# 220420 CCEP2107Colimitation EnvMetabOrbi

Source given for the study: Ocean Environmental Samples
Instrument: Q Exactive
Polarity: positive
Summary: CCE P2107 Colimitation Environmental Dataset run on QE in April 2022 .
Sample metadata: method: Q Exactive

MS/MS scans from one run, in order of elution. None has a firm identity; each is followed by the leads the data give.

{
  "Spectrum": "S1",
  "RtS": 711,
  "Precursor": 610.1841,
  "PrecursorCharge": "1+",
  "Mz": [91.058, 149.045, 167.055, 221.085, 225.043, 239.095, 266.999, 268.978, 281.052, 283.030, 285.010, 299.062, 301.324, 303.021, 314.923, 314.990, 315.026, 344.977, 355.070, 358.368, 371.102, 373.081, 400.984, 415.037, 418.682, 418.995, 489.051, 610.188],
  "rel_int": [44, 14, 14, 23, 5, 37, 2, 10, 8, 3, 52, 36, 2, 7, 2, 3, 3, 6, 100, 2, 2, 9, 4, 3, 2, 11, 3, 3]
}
Reads as siloxane background ion. Confidence 0.95.

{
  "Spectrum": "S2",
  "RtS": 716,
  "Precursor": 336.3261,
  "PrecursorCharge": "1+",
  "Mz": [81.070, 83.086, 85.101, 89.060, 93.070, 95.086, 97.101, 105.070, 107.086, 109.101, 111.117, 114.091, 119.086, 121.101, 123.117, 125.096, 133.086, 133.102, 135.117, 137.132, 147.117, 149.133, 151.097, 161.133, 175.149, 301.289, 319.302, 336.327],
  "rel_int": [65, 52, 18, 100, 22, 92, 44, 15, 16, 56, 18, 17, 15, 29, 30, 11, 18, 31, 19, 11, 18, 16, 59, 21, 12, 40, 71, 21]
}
Losses from the precursor: H2O + NH3 to 301.289. Peaks explained: 109.101 C8H13+, 95.086 C7H11+, 81.070 C6H9+. Best ion formula, uncertain: C22H42NO+. Confidence 0.87.

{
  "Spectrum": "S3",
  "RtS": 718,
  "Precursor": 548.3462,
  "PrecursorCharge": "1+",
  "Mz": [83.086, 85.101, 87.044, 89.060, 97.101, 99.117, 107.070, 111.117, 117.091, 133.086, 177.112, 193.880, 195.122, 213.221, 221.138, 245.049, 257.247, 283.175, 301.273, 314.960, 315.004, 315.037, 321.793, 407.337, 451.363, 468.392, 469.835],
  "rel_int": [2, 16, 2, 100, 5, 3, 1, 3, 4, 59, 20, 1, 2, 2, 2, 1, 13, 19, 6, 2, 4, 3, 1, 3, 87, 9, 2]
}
Fragments: 451.363 C24H51O7+, 177.112 C8H17O4+, 133.086 C6H13O3+, 89.060 C4H9O2+. Tentatively CCCCCCCCCCCCOCCOCCOCCOCCOCCOCCOS(=O)(=O)O or a related isomer (C24H50O10S, [M+NH4]+). Confidence 0.70.
Ranked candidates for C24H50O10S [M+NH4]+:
- CCCCCCCCCCCCOCCOCCOCCOCCOCCOCCOS(=O)(=O)O: 0.70
- not listed: 0.30

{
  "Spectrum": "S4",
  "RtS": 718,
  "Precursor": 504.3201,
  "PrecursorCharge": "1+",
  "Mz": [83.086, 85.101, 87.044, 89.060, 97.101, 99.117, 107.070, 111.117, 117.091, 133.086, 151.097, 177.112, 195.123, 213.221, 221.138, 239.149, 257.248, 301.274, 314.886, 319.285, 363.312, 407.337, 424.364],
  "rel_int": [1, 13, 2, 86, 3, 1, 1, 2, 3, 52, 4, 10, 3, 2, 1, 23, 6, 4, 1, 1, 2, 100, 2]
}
Peaks explained: 407.337 C22H47O6+, 239.149 C10H23O6+, 133.086 C6H13O3+, 89.060 C4H9O2+. Likely C12-alkyl-5-ethoxy-sulfate, CCCCCCCCCCCCOCCOCCOCCOCCOCCOS(=O)(=O)O or a close isomer (C22H46O9S, [M+NH4]+). Confidence 0.74.
Ranked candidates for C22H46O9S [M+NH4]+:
- C12-alkyl-5-ethoxy-sulfate, CCCCCCCCCCCCOCCOCCOCCOCCOCCOS(=O)(=O)O: 0.74
- not listed: 0.26

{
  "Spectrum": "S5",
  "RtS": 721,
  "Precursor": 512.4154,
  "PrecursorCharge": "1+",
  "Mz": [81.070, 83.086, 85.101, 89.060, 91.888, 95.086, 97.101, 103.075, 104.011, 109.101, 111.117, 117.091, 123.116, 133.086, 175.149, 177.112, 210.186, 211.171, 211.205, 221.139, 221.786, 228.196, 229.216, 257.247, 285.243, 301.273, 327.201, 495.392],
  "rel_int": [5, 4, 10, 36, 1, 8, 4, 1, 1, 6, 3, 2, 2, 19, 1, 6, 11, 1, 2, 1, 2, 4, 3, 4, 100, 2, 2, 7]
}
Composition C26H58NO8+; not identified further. Some main peaks are unassigned, so the spectrum may be mixed.

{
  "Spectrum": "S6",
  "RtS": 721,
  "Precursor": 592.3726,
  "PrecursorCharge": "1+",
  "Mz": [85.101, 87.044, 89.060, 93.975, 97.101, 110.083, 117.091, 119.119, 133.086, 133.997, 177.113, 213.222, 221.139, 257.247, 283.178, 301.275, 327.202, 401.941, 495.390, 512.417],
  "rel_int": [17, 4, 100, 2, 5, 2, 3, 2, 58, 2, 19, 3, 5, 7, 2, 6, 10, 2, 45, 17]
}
Losses from the precursor: SO3 to 512.417. Peaks explained: 495.390 C26H55O8+, 327.202 C14H31O8+, 177.113 C8H17O4+, 133.086 C6H13O3+, 89.060 C4H9O2+, 85.101 C6H13+. Tentatively CCCCCCCCCCCCOCCOCCOCCOCCOCCOCCOCCOS(=O)(=O)O or a related isomer (C26H54O11S, [M+NH4]+). Confidence 0.57.
Ranked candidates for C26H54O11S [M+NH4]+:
- CCCCCCCCCCCCOCCOCCOCCOCCOCCOCCOCCOS(=O)(=O)O: 0.57
- not listed: 0.43

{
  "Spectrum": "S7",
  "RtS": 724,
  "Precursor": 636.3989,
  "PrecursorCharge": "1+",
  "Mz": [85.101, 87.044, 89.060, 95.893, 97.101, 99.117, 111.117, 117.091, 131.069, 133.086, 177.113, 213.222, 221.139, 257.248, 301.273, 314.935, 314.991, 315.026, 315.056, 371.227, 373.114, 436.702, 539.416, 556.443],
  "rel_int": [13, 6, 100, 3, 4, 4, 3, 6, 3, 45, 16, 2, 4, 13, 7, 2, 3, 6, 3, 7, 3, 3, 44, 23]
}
Losses from the precursor: SO3 to 556.443. Likely CCCCCCCCCCCCOCCOCCOCCOCCOCCOCCOCCOCCOS(=O)(=O)O or a close isomer (C28H58O12S, [M+NH4]+). Likely class: Organic sulfuric acids and derivatives. Confidence 0.72.
Ranked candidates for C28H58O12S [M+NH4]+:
- CCCCCCCCCCCCOCCOCCOCCOCCOCCOCCOCCOCCOS(=O)(=O)O: 0.72
- not listed: 0.28

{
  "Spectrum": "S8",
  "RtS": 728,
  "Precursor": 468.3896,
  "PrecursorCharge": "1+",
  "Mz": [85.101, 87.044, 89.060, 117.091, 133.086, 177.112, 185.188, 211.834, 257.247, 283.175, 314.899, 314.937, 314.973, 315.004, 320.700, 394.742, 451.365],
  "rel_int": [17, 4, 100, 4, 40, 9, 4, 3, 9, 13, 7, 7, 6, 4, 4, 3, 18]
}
Ion C24H54NO7+, likely [M+NH4]+ of C24H50O7; structure open. Confidence 0.80.
Ranked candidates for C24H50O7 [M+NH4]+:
- Hexaethylene glycol monododecyl ether, CCCCCCCCCCCCOCCOCCOCCOCCOCCOCCO: 0.20
- CCCCCCCCCCC(C)OCCOCCOCCOCCOCCOCCO (in silico): 0.05
- not listed: 0.75
